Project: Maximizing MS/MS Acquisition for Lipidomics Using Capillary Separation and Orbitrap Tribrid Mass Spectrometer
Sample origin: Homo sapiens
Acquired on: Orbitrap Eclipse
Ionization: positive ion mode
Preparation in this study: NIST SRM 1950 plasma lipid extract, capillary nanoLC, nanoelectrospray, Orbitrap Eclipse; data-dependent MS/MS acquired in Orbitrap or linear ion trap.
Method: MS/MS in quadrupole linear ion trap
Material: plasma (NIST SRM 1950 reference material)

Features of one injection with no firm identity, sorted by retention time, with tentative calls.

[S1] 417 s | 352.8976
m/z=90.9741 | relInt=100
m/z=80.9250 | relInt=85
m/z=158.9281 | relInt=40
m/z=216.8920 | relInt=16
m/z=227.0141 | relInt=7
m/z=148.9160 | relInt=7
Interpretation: Reads as inorganic or metal-containing ion.

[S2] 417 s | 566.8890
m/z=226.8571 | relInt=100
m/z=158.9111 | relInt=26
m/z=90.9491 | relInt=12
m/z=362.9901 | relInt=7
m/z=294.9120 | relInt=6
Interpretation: Reads as inorganic or metal-containing ion.

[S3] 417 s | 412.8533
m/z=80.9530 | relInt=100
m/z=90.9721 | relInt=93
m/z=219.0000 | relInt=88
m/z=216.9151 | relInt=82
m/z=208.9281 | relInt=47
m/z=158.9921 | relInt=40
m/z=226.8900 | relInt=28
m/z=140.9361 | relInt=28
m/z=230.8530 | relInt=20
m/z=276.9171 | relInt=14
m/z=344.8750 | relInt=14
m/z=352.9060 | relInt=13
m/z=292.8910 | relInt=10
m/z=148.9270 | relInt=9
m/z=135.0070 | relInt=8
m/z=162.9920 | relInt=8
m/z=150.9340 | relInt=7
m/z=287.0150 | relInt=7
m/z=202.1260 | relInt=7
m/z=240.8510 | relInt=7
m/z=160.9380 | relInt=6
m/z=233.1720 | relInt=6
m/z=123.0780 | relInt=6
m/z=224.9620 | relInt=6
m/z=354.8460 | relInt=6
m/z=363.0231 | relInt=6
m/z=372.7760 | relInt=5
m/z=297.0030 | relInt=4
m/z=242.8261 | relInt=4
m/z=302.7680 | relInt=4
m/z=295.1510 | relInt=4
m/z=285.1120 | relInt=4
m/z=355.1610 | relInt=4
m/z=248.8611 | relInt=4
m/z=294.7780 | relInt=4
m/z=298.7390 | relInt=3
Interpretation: Reads as inorganic or metal-containing ion.

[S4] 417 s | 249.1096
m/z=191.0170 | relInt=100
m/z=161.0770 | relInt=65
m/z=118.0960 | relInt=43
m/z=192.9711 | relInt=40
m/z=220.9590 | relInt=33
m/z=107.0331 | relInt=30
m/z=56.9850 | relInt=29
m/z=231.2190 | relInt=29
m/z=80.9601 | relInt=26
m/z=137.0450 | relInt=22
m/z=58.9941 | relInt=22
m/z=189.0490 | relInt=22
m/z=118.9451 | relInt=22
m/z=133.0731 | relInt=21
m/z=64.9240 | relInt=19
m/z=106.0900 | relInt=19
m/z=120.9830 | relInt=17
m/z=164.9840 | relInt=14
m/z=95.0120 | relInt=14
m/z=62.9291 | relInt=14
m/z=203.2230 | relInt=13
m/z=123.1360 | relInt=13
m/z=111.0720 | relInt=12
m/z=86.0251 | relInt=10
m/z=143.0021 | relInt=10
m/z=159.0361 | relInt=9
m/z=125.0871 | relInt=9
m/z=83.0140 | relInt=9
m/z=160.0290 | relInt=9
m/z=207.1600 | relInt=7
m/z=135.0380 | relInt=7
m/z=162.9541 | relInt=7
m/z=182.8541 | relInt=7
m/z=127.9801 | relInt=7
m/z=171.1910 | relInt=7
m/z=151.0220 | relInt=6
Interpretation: No confident match or formula.

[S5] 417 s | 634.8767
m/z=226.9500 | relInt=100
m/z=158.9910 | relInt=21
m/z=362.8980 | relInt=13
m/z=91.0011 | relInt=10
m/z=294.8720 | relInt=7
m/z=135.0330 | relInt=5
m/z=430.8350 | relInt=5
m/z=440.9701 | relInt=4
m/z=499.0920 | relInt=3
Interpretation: Reads as inorganic or metal-containing ion.

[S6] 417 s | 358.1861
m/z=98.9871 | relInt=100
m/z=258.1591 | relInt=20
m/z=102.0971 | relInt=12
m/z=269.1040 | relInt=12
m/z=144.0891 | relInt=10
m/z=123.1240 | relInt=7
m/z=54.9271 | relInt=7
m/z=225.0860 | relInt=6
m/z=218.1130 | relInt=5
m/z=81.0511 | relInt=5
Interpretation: The ion is C17H28NO7+. A better scan would help confirm this. Much of the strong signal is not assigned to this ion.

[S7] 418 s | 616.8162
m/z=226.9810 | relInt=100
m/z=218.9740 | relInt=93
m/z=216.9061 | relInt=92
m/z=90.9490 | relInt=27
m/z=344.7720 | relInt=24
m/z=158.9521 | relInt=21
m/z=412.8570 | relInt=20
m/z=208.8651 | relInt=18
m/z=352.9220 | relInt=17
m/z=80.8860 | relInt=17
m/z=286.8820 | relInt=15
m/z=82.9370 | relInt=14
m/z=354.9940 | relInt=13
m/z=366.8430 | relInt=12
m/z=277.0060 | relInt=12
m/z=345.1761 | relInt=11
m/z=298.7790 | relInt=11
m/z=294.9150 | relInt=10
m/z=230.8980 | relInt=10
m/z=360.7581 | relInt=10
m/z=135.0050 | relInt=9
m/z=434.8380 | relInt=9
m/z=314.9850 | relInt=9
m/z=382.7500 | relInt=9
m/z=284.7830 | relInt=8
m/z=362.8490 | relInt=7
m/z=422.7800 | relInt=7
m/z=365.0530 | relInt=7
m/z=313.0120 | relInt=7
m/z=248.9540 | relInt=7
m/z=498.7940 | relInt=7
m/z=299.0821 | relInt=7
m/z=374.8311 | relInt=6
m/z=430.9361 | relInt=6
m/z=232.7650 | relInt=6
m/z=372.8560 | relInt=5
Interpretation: Reads as inorganic or metal-containing ion.

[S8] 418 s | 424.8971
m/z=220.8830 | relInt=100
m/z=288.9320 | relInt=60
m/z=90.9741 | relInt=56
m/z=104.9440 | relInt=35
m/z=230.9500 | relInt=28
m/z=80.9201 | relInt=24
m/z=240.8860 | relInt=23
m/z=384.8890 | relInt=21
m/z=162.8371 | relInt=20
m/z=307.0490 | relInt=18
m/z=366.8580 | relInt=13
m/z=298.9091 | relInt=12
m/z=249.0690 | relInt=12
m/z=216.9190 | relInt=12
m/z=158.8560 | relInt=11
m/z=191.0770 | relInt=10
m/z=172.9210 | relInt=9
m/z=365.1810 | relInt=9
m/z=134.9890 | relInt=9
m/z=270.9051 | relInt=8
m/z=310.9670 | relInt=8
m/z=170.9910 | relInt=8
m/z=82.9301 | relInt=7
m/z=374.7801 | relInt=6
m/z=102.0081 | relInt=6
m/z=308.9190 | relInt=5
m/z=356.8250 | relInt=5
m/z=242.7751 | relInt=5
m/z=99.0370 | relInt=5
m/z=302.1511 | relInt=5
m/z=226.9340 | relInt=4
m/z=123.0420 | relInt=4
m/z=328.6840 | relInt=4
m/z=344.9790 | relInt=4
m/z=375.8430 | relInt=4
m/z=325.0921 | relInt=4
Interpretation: Reads as inorganic or metal-containing ion.

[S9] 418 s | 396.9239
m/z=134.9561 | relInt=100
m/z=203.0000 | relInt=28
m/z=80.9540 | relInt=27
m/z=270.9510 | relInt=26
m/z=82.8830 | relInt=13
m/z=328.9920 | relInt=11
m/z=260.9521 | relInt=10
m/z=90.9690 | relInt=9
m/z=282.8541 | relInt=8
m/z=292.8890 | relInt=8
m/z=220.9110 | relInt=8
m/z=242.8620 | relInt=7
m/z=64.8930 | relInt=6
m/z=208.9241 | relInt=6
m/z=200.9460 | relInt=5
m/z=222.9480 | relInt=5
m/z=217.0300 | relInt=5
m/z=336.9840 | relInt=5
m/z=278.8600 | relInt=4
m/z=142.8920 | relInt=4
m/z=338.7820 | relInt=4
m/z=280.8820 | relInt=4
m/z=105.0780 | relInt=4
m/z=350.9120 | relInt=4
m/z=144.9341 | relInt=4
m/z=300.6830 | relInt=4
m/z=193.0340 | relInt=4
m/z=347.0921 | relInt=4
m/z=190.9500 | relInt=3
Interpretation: Reads as inorganic or metal-containing ion.

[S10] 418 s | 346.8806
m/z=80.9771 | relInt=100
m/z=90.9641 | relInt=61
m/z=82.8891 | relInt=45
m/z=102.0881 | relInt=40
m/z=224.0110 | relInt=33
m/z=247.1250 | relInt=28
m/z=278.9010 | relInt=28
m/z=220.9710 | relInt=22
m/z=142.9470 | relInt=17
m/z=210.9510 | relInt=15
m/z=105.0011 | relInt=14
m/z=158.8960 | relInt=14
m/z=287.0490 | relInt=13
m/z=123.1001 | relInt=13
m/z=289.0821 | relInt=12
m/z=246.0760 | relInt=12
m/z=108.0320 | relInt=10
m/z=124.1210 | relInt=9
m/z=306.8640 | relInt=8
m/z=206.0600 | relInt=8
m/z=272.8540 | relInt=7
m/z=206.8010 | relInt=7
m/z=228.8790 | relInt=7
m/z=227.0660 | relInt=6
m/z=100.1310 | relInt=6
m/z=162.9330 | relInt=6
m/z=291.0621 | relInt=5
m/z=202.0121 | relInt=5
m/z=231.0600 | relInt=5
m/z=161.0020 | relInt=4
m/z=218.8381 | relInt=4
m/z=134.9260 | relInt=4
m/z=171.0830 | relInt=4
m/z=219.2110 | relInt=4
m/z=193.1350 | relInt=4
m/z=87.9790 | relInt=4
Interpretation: Reads as inorganic or metal-containing ion. A better scan would help confirm this.

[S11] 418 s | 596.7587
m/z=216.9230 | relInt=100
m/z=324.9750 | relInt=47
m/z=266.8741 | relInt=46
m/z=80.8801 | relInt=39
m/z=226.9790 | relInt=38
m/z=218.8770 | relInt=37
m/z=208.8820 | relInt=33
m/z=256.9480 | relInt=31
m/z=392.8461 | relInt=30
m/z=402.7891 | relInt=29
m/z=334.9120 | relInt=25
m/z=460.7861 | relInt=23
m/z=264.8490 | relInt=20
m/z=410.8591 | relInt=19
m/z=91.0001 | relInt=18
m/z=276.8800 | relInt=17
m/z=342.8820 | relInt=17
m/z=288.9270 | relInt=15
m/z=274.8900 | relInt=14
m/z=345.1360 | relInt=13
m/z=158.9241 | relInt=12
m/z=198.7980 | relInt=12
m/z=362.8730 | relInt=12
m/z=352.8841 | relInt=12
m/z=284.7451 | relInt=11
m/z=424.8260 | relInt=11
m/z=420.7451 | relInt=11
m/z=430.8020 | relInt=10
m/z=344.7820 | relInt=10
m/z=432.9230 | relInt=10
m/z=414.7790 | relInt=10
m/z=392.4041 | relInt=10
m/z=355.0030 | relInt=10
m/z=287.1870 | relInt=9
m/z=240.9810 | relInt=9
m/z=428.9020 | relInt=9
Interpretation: Reads as inorganic or metal-containing ion.

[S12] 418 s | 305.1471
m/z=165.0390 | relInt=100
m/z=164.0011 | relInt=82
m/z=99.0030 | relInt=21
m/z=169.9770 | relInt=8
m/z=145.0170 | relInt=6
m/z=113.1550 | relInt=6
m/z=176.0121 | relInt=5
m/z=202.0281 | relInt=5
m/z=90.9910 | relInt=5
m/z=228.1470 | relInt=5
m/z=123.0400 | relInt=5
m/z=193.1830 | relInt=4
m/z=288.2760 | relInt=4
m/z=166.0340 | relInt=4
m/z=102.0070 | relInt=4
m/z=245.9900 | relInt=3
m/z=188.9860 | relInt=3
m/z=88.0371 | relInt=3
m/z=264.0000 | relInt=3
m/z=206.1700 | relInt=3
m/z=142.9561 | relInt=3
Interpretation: The ion is C14H22N2NaO4+. A better scan would help confirm this. Much of the strong signal is not assigned to this ion.

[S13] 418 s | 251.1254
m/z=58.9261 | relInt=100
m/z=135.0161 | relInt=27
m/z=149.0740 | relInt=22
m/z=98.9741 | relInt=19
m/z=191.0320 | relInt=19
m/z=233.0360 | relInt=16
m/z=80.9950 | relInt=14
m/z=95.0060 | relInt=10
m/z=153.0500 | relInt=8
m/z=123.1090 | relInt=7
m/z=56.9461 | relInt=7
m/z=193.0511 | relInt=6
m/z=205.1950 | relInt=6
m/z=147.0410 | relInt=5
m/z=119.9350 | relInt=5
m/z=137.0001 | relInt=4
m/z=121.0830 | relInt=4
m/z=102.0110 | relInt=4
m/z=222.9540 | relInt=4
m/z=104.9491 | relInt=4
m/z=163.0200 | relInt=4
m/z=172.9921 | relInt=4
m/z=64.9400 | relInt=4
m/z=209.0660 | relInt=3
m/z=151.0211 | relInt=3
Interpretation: Ion formula probably C12H20NaO4+. Much of the strong signal is not assigned to this ion.

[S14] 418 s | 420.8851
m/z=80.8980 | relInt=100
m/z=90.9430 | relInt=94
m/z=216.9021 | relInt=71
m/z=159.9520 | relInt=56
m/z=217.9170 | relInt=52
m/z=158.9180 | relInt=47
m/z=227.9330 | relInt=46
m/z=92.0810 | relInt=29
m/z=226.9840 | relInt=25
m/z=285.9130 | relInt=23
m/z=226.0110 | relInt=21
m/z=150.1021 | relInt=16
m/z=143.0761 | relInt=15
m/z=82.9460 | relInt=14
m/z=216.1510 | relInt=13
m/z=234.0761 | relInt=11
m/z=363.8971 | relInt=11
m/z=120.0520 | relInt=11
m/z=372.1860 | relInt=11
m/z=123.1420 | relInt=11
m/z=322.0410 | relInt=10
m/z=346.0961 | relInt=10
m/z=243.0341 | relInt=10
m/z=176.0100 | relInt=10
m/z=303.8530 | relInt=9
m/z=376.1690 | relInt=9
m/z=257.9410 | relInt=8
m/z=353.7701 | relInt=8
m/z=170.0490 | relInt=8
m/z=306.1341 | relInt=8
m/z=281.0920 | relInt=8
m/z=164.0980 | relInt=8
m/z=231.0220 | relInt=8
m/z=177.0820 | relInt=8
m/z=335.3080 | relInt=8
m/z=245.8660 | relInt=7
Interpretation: Reads as inorganic or metal-containing ion. A better scan would help confirm this.

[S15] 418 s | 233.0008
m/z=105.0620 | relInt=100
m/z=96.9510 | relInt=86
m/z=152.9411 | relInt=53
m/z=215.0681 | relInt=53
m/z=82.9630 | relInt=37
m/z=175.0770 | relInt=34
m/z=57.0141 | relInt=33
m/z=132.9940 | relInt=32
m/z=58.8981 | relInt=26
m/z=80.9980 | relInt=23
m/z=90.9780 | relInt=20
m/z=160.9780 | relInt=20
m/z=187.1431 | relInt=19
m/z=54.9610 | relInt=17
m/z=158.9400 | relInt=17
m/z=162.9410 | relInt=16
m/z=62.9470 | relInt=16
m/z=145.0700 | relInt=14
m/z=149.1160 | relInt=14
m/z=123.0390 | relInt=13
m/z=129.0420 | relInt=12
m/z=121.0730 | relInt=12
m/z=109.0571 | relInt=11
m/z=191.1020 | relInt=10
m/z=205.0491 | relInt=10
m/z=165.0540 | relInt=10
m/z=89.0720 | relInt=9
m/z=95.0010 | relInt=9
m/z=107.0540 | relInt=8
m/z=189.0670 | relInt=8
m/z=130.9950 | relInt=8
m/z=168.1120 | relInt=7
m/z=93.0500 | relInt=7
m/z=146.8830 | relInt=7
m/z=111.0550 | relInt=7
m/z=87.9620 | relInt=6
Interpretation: Not annotated.

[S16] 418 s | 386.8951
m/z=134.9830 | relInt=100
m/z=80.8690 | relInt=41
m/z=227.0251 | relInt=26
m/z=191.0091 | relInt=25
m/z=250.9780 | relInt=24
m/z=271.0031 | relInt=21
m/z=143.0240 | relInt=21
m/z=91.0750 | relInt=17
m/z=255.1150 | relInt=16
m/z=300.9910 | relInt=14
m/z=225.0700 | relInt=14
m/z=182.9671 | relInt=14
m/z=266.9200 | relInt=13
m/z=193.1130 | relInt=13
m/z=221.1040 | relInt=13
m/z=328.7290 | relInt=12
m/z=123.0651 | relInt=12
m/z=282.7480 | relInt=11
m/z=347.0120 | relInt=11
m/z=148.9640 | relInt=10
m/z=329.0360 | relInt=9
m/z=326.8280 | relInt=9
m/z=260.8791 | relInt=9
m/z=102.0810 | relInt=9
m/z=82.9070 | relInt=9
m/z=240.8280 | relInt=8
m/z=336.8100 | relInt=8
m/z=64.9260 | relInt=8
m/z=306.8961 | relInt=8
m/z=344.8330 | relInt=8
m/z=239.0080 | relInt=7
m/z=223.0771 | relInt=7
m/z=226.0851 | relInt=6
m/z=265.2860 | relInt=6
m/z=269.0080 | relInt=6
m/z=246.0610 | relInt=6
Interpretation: Not annotated.
